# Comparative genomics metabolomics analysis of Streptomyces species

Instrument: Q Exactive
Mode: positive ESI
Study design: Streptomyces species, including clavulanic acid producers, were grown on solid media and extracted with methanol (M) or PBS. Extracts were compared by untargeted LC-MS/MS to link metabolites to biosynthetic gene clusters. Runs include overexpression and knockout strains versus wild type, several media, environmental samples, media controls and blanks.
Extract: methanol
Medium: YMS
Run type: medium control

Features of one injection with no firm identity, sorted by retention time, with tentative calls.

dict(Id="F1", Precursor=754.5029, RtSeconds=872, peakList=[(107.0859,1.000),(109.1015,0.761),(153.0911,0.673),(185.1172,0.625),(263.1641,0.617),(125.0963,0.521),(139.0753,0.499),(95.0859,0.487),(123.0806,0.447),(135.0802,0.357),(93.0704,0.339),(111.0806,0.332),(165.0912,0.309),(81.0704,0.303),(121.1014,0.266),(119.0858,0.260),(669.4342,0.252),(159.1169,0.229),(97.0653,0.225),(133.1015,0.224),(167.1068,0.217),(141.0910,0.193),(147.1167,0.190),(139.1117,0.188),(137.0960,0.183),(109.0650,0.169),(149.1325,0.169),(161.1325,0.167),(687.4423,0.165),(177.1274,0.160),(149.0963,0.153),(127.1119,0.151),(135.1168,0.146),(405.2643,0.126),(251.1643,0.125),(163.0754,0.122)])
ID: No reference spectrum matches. Tentative formulas, best first: C41H73NO9P+, score 0.29; C48H68NO6+, score 0.26. Fragments with one fitting formula: 125.0963 C8H13O+, 123.0806 C8H11O+, 109.1015 C8H13+, 107.0859 C8H11+, 95.0859 C7H11+.

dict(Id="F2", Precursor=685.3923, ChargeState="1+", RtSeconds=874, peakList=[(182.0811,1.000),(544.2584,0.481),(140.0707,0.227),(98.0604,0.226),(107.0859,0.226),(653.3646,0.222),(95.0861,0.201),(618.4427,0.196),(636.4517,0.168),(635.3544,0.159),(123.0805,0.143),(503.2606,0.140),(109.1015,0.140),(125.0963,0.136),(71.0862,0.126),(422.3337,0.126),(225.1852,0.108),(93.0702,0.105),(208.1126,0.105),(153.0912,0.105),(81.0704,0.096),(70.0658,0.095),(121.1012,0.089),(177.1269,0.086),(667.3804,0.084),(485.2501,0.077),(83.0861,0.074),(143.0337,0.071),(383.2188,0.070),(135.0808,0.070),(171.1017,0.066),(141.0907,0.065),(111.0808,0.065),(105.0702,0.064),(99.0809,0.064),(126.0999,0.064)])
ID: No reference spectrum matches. Formula: undetermined. Fragments with one fitting formula: 140.0707 C7H10NO2+, 123.0805 C8H11O+, 107.0859 C8H11+, 98.0604 C5H8NO+, 95.0861 C7H11+.

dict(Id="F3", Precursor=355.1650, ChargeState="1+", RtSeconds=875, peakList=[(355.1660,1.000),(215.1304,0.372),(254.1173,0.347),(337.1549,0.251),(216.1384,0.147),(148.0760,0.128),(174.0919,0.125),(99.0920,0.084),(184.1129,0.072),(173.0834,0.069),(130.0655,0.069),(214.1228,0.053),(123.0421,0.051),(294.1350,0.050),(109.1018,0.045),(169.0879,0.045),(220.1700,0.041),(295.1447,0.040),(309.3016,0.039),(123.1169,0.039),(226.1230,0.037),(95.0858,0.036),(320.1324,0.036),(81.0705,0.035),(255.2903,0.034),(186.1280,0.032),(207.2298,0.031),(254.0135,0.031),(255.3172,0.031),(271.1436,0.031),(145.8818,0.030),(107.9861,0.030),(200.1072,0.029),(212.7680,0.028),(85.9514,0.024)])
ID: [M+H]+ of C20H22N2O4; best candidate, uncertain: Asperorydine H, CNc1cccc2c1C(=O)C1C3C(O)=C(C(C)=O)C(=O)N3C(C)(C)C1C2.
Structure candidates for C20H22N2O4 [M+H]+, most likely first: Asperorydine H, CNc1cccc2c1C(=O)C1C3C(O)=C(C(C)=O)C(=O)N3C(C)(C)C1C2, p=0.63; none of these, p=0.37
